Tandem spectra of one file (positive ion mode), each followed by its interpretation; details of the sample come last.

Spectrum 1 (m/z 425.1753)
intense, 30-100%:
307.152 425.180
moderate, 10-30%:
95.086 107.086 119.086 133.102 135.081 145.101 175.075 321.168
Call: By mass alone: 145.101 C11H13+, 133.102 C10H13+, 119.086 C9H11+, 107.086 C8H11+, 95.086 C7H11+. No confident formula. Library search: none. Eluted at 4.5 min.

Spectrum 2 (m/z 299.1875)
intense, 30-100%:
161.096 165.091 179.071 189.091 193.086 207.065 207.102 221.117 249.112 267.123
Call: No confident formula. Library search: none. Eluted at 4.4 min.

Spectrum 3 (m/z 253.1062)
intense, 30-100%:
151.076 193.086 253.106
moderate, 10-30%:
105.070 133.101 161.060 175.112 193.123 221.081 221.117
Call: C13H17O5+; most likely C13H16O5 as [M+H]+. No structure assigned. Estimated probability 0.80. Eluted at 4.2 min.
Peak assignments: 105.070 C8H9+ loss of C5H8O5 | 133.101 C10H13+ loss of C3H4O5 | 151.076 C9H11O2+ loss of C4H6O3 | 161.060 C10H9O2+ loss of C3H8O3 | 175.112 C12H15O+ loss of CH2O4 | 193.086 C11H13O3+ loss of C2H4O2 | 221.081 C12H13O4+ loss of CH4O | 253.106 precursor

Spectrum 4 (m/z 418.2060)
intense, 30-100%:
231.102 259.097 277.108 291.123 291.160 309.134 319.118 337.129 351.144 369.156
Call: Best ion formula, uncertain: C19H32NO9+. Another ion of the same compound would help confirm this. Estimated probability 0.51. Eluted at 4.6 min.
Peak assignments: 291.123 C16H19O5+ loss of C3H13NO4 | 291.160 C17H23O4+ loss of C2H9NO5 | 309.134 C16H21O6+ loss of C3H11NO3 | 319.118 C17H19O6+ loss of C2H13NO3 | 337.129 C17H21O7+ loss of C2H11NO2 | 351.144 C18H23O7+ loss of CH9NO2 | 369.156 C18H25O8+ loss of CH7NO

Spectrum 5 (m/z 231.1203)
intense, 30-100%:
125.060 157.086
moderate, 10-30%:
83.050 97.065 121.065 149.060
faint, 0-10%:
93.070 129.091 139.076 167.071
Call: By mass alone: 93.070 C7H9+. Tentative formulas, best first: C9H20NaO5+, score 0.14. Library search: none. Eluted at 4.2 min.

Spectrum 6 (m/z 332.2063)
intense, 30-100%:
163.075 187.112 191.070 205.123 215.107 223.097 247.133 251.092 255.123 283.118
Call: Composition C16H30NO6+; not identified further. Estimated probability 0.98. Eluted at 4.5 min.
Peak assignments: 163.075 C10H11O2+ loss of C6H19NO4 | 187.112 C13H15O+ loss of C3H15NO5 | 205.123 C13H17O2+ loss of C3H13NO4 | 215.107 C14H15O2+ loss of C2H15NO4 | 247.133 C15H19O3+ loss of CH11NO3 | 255.123 C13H19O5+ loss of C3H11NO

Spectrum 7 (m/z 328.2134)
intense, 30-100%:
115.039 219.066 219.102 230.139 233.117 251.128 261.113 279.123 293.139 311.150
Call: By mass alone: 115.039 C5H7O3+. No confident formula. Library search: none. Eluted at 4.5 min.

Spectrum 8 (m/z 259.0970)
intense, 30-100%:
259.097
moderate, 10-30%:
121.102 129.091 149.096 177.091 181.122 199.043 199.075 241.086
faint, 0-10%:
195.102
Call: Best ion formula, uncertain: C15H15O4+. Eluted at 4.6 min.

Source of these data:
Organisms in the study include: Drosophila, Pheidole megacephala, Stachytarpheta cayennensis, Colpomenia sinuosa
Acquired on: Q Exactive
Latitude and longitude as deposited: 21.64 N, 158.06 W
Material: seawater dissolved organic matter
Method: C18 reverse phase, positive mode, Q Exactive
Extract: methanol (100%)
Title: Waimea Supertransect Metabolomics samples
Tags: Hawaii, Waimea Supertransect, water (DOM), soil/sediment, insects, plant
